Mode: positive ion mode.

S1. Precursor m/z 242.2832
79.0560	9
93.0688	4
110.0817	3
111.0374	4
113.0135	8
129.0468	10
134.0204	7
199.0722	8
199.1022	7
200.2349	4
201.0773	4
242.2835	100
The ion is C16H36N+. A better scan would help confirm this. RT 8.1 min.

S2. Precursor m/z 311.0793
80.0503	11	C5H6N+
92.0482	43	C6H6N+
95.0853	17	C7H11+
108.0429	100	C6H6NO+
109.0985	11
110.0572	28
123.1184	10
124.0918	14
126.1276	13
141.0509	15
154.0634	25
156.0771	81
156.1378	12
238.1203	11
Tentatively Sulfadimethoxine, COc1cc(NS(=O)(=O)c2ccc(N)cc2)nc(OC)n1 (C12H14N4O4S, [M+H]+). RT 8.2 min.
Chance of each structure for C12H14N4O4S [M+H]+: 0.61 Sulfadimethoxine, COc1cc(NS(=O)(=O)c2ccc(N)cc2)nc(OC)n1 | 0.11 Sulfadoxine, COc1ncnc(NS(=O)(=O)c2ccc(N)cc2)c1OC | 0.06 sulphamoprine, COc1cc(OC)nc(NS(=O)(=O)c2ccc(N)cc2)n1 | 0.22 other

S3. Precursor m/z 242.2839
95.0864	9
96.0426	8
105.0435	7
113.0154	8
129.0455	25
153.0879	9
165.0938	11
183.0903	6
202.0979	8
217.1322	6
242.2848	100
Tentative composition C16H36N+. RT 8.2 min.

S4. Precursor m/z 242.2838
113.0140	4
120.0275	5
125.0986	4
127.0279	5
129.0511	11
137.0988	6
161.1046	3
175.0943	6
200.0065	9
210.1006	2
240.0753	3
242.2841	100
Tentative composition C16H36N+. RT 8.2 min.

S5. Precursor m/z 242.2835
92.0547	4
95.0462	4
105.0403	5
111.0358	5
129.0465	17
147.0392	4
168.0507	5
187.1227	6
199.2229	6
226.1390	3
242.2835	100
Tentative composition C16H36N+. A better scan would help confirm this. RT 8.2 min.

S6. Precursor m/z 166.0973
81.0562	8
83.0594	22	C4H7N2+
84.0416	6
85.0425	9
108.0552	7	C5H6N3+
109.0386	6	C5H5N2O+
123.0922	12	C7H11N2+
124.0858	100	C6H10N3+
125.0785	9
136.1004	6
138.0936	6
148.0761	8
149.0864	13
166.0990	28
Tentative composition C8H12N3O+. RT 8.2 min.

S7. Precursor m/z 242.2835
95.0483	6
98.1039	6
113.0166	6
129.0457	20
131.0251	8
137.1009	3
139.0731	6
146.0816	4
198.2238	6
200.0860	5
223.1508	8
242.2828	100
Tentative composition C16H36N+. A better scan would help confirm this. RT 8.2 min.

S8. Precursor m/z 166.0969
83.0579	37
84.0437	14	C4H6NO+
103.0510	7
107.0606	13	C6H7N2+
121.0729	7
122.0827	19
123.0532	7	C6H7N2O+
124.0854	100	C6H10N3+
125.0806	12
126.0468	5
126.0881	6
148.0840	18
149.0900	5
166.0964	17	C8H12N3O+ precursor
C8H12N3O+; most likely C8H11N3O as [M+H]+. No structure assigned. A better scan would help confirm this. RT 8.3 min.
Chance of each structure for C8H11N3O [M+H]+: 0.08 N-(2,5-dimethylpyrimidin-4-yl)acetamide, CC(=O)Nc1nc(C)ncc1C (in silico) | 0.04 CC(=O)Nc1cnc(C)nc1C (in silico) | 0.03 CC(=O)Nc1nc(C)cnc1C (in silico) | 0.85 other

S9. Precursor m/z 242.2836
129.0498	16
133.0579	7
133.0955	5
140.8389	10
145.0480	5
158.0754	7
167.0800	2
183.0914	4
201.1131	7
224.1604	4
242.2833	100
Tentative composition C16H36N+. A better scan would help confirm this. RT 8.3 min.

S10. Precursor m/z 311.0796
79.0523	23	C6H7+
92.0477	100	C6H6N+
97.0626	16
99.0550	15	C4H7N2O+
108.0424	58
117.0507	16
154.1235	16
156.0095	24
156.0734	32
218.0169	15
253.1352	16
268.2968	35
309.1669	15
311.0836	16
[M+H]+ of C12H14N4O4S; a weak lead is Sulfadimethoxine, COc1cc(NS(=O)(=O)c2ccc(N)cc2)nc(OC)n1 or something close to it. RT 8.3 min.
Chance of each structure for C12H14N4O4S [M+H]+: 0.43 Sulfadimethoxine, COc1cc(NS(=O)(=O)c2ccc(N)cc2)nc(OC)n1 | 0.13 Sulfadoxine, COc1ncnc(NS(=O)(=O)c2ccc(N)cc2)c1OC | 0.05 sulphamoprine, COc1cc(OC)nc(NS(=O)(=O)c2ccc(N)cc2)n1 | 0.39 other

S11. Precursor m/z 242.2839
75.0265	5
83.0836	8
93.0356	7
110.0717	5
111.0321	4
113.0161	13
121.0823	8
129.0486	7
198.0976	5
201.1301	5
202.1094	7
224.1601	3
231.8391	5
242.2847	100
The ion is C16H36N+. A better scan would help confirm this. RT 8.3 min.

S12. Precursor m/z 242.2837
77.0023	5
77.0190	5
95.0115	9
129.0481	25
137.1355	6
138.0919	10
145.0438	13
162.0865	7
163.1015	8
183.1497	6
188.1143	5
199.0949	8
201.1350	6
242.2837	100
Tentative composition C16H36N+. A better scan would help confirm this. RT 8.4 min.

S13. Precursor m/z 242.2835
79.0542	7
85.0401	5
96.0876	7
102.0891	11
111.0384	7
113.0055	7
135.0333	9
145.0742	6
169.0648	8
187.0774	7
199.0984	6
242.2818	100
Tentative composition C16H36N+. A better scan would help confirm this. RT 8.4 min.

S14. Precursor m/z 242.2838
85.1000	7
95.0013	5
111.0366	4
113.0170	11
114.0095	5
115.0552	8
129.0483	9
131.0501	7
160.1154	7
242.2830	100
Tentative composition C16H36N+. RT 8.5 min.

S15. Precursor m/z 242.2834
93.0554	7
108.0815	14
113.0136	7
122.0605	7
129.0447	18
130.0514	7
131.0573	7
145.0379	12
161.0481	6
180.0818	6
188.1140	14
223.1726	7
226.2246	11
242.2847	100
Tentative composition C16H36N+. A better scan would help confirm this. RT 8.5 min.

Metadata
Sample origin: Mus musculus
Instrument: maXis
Dataset: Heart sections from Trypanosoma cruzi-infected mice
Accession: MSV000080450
